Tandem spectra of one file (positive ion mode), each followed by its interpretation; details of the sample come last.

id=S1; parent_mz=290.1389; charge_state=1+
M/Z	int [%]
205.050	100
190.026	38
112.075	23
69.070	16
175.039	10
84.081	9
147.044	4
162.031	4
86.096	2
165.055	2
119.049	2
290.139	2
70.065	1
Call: Tentatively COc1cc2c(cc1C=CC(=O)N1CCCCC1)OCO2 or a related isomer (C16H19NO4, [M+H]+). RT = 10.9 min.
Peak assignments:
290.139 = precursor
205.050 = C11H9O4+ loss of C5H11N
190.026 = C10H6O4+•
175.039 = C10H7O3+
147.044 = C9H7O2+
112.075 = C6H10NO+
84.081 = C5H10N+
69.070 = C5H9+
Candidates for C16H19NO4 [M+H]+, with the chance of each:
COc1cc2c(cc1C=CC(=O)N1CCCCC1)OCO2 (40%)
COc1cc(C=CC(=O)N2CCCCC2)cc2c1OCO2 (4%)
other (56%)

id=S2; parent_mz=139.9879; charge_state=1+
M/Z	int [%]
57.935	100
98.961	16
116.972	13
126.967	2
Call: Likely inorganic or metal-containing ion. RT = 10.9 min

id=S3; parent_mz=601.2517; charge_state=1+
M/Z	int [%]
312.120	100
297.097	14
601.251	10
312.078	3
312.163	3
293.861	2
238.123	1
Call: Tentatively COc1cc2c(cc1C=CC(=O)N1CCCCC1)OCO2 (C16H19NO4, [2M+Na]+). Another ion of the same compound would help confirm this. RT = 10.9 min.
Peak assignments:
601.251 = precursor
312.120 = C16H19NNaO4+
297.097 = C14H17O7+

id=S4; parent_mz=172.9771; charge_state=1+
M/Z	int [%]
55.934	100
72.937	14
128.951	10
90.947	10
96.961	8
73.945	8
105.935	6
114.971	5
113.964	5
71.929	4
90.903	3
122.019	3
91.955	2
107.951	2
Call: Likely inorganic or metal-containing ion. RT = 10.9 min

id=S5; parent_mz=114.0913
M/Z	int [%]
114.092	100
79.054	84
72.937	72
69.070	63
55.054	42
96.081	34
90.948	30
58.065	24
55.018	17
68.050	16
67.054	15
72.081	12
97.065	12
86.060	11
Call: Likely formula C6H11NO ([M+H]+, ion C6H12NO+). RT = 11.0 min.
Peak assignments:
114.092 = precursor
97.065 = C6H9O+ loss of NH3
96.081 = C6H10N+ loss of H2O
86.060 = C4H8NO+ loss of C2H4
79.054 = C6H7+ loss of H2O + NH3
72.081 = C4H10N+ loss of C2H2O
69.070 = C5H9+ loss of CH3NO
68.050 = C4H6N+ loss of C2H6O
67.054 = C5H7+ loss of CH5NO
58.065 = C3H8N+ loss of C3H4O
55.054 = C4H7+ loss of C2H5NO
55.018 = C3H3O+ loss of C3H9N
Candidates, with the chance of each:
Caprolactam, OC1=NCCCCC1 as [M+H]+ (12%)
Aminocaproic acid, NCCCCCC(=O)O as [M+H-H2O]+ (4%)
Leucine, CC(C)CC(N)C(=O)O as [M+H-H2O]+ (4%)
3-iminohexan-2-one, CCCC(=N)C(C)=O as [M+H]+ (3%)
other (77%)

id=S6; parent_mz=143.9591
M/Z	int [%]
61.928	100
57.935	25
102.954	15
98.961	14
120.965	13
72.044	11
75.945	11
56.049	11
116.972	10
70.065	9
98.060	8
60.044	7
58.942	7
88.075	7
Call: Likely inorganic or metal-containing ion. RT = 11.0 min

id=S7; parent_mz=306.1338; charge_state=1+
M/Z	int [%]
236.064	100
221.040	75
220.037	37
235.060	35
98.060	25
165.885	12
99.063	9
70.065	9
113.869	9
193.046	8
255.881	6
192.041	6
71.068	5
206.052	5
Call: Composition C16H20NO5+; not identified further. Some main peaks are unassigned, so the spectrum may be mixed. RT = 11.0 min

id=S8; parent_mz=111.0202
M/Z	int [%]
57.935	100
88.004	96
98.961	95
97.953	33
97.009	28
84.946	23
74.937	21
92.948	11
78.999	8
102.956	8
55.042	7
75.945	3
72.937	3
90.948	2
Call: Likely inorganic or metal-containing ion. RT = 11.0 min

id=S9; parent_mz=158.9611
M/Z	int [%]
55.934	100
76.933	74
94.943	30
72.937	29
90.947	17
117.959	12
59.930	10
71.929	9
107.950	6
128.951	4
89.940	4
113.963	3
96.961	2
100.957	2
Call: Likely inorganic or metal-containing ion. RT = 11.0 min

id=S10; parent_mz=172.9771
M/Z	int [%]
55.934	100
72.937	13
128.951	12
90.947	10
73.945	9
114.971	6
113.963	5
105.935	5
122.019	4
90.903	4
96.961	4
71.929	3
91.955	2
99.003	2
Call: Likely inorganic or metal-containing ion. RT = 11.0 min

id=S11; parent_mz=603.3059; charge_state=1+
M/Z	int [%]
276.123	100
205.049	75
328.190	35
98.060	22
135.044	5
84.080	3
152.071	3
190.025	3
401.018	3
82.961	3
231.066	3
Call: By mass alone: 98.060 C5H8NO+. Candidate ion formulas, none certain: C35H43N2O7+, score 0.25. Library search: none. RT = 11.0 min

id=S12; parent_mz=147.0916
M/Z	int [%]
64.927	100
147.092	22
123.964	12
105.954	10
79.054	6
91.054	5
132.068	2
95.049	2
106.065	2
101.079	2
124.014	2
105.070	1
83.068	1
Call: Best ion formula, uncertain: C9H11N2+. The call may need more than this one scan. Some main peaks are unassigned, so the spectrum may be mixed. RT = 11.0 min

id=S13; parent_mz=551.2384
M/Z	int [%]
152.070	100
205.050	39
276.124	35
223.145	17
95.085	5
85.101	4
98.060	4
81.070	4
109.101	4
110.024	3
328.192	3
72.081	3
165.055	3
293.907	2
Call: Best ion formula, uncertain: C30H35N2O8+. RT = 11.1 min.
Peak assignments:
205.050 = C11H9O4+
152.070 = C8H10NO2+
95.085 = C7H11+
85.101 = C6H13+

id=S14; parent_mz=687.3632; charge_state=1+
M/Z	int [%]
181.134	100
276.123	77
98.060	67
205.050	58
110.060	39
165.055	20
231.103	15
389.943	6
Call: By mass alone: 110.060 C6H8NO+, 98.060 C5H8NO+. Candidate ion formulas, none certain: C40H51N2O8+, score 0.11. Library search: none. RT = 11.1 min

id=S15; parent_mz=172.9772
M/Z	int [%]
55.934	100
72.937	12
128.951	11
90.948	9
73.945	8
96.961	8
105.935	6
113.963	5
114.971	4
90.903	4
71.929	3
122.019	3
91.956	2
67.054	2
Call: Likely inorganic or metal-containing ion. RT = 11.1 min

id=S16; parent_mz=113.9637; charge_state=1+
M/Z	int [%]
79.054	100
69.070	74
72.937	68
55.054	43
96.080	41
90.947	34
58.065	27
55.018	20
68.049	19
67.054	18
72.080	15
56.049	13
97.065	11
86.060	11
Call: Formula: undetermined. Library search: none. RT = 11.1 min

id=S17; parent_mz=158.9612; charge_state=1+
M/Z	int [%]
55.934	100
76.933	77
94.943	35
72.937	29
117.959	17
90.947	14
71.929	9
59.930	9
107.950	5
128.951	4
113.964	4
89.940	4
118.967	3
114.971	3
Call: Likely inorganic or metal-containing ion. RT = 11.1 min

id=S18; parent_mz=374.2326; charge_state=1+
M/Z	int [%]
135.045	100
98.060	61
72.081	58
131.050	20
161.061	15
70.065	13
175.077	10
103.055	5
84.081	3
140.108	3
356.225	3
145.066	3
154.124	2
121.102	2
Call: By mass alone: 72.081 C4H10N+, 70.065 C4H8N+. Formula: undetermined. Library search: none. RT = 11.1 min

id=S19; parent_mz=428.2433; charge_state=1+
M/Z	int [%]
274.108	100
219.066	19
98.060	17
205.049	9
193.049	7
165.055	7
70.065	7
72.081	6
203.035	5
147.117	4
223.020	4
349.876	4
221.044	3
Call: By mass alone: 98.060 C5H8NO+, 72.081 C4H10N+, 70.065 C4H8N+. Formula: undetermined. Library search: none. RT = 11.1 min

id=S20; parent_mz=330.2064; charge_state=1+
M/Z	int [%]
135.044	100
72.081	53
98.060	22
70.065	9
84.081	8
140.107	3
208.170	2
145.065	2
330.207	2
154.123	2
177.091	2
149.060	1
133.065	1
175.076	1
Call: Tentatively Piperamide-C9:1, O=C(CCCCCCC=Cc1ccc2c(c1)OCO2)N1CCCC1 (C20H27NO3, [M+H]+). Class: Benzodioxoles. RT = 11.2 min.
Peak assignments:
330.207 = precursor
135.044 = C8H7O2+
98.060 = C5H8NO+
84.081 = C5H10N+
72.081 = C4H10N+
70.065 = C4H8N+
Candidates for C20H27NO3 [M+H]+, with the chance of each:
Piperamide-C9:1, O=C(CCCCCCC=Cc1ccc2c(c1)OCO2)N1CCCC1 (66%)
other (34%)

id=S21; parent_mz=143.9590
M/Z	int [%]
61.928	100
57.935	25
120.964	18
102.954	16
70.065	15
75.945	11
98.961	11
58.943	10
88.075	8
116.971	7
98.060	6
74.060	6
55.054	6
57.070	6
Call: Likely inorganic or metal-containing ion. RT = 11.2 min

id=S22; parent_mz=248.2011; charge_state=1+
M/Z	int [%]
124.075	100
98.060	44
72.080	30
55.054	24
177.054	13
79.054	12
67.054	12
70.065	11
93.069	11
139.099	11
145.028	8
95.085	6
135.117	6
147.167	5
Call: A weak lead: FA 12:3 amide of pyrrolidine, C16H25NO, [M+H]+. RT = 11.2 min.
Peak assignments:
135.117 = C10H15+
124.075 = C7H10NO+
98.060 = C5H8NO+
95.085 = C7H11+
93.069 = C7H9+
79.054 = C6H7+
72.080 = C4H10N+
70.065 = C4H8N+
67.054 = C5H7+
55.054 = C4H7+

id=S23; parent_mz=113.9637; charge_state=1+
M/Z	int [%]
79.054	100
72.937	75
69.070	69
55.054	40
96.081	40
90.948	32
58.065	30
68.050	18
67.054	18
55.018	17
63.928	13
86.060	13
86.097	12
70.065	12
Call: Formula: undetermined. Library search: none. RT = 11.2 min

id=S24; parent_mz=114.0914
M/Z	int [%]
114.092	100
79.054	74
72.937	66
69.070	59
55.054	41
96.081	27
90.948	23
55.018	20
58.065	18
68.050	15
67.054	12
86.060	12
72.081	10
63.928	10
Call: Likely formula C6H11NO ([M+H]+, ion C6H12NO+). RT = 11.2 min.
Peak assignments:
114.092 = precursor
96.081 = C6H10N+ loss of H2O
86.060 = C4H8NO+ loss of C2H4
79.054 = C6H7+ loss of H2O + NH3
72.081 = C4H10N+ loss of C2H2O
69.070 = C5H9+ loss of CH3NO
68.050 = C4H6N+ loss of C2H6O
67.054 = C5H7+ loss of CH5NO
58.065 = C3H8N+ loss of C3H4O
55.054 = C4H7+ loss of C2H5NO
55.018 = C3H3O+ loss of C3H9N
Candidates, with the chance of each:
Caprolactam, OC1=NCCCCC1 as [M+H]+ (12%)
Aminocaproic acid, NCCCCCC(=O)O as [M+H-H2O]+ (4%)
Leucine, CC(C)CC(N)C(=O)O as [M+H-H2O]+ (4%)
3-iminohexan-2-one, CCCC(=N)C(C)=O as [M+H]+ (3%)
other (77%)

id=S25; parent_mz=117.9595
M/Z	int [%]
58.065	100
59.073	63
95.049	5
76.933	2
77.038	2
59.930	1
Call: Formula: undetermined. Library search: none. RT = 11.2 min

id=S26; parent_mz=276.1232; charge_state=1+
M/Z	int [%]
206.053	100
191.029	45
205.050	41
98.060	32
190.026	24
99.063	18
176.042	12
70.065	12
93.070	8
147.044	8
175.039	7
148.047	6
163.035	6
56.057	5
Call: Composition C15H18NO4+; not identified further. Some main peaks are unassigned, so the spectrum may be mixed. RT = 11.2 min

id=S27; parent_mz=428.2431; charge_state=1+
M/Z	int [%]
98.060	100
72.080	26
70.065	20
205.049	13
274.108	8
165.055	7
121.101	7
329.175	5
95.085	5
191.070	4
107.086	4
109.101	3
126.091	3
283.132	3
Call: Best ion formula, uncertain: C25H34NO5+. RT = 11.2 min.
Peak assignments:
329.175 = C20H25O4+ loss of C5H9NO
205.049 = C11H9O4+
165.055 = C9H9O3+
121.101 = C9H13+
98.060 = C5H8NO+
95.085 = C7H11+
72.080 = C4H10N+
70.065 = C4H8N+
Candidates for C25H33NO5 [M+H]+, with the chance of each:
C=CC(=O)NCCOC(=O)C1CCC(C2CCC(C(=O)Oc3ccccc3)CC2)CC1 (16%)
other (84%)

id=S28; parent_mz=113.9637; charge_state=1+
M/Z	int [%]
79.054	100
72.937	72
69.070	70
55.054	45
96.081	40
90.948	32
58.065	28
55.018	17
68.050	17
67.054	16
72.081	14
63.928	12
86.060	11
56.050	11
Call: Formula: undetermined. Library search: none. RT = 11.2 min

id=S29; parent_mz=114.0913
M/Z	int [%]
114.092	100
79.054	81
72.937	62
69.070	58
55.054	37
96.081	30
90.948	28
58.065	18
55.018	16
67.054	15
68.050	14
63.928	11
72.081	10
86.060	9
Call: Likely formula C6H11NO ([M+H]+, ion C6H12NO+). RT = 11.3 min.
Peak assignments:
114.092 = precursor
96.081 = C6H10N+ loss of H2O
86.060 = C4H8NO+ loss of C2H4
79.054 = C6H7+ loss of H2O + NH3
72.081 = C4H10N+ loss of C2H2O
69.070 = C5H9+ loss of CH3NO
68.050 = C4H6N+ loss of C2H6O
67.054 = C5H7+ loss of CH5NO
58.065 = C3H8N+ loss of C3H4O
55.054 = C4H7+ loss of C2H5NO
55.018 = C3H3O+ loss of C3H9N
Candidates, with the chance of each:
Caprolactam, OC1=NCCCCC1 as [M+H]+ (12%)
Aminocaproic acid, NCCCCCC(=O)O as [M+H-H2O]+ (4%)
Leucine, CC(C)CC(N)C(=O)O as [M+H-H2O]+ (4%)
3-iminohexan-2-one, CCCC(=N)C(C)=O as [M+H]+ (3%)
other (77%)

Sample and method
Organism or sample type: Piper
Instrument: Orbitrap ID-X
Preparation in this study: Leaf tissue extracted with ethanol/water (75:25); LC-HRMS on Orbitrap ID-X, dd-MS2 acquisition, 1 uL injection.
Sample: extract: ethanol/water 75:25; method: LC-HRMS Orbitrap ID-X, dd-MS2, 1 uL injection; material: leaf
Study: Piper Plants LC-HRMS Screening
